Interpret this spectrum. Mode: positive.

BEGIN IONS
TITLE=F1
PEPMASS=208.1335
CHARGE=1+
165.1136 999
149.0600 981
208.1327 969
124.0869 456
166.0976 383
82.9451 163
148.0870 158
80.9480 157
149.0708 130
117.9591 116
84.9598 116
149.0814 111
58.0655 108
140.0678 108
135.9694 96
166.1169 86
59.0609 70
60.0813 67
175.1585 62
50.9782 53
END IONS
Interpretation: Ion formula probably C12H18NO2+. The call may need more than this one scan. Eluted at 532 s.

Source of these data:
Acquired on: Q Exactive
Sample: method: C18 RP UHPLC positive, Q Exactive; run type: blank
Study: Neurogerm Core buffer-stored samples.
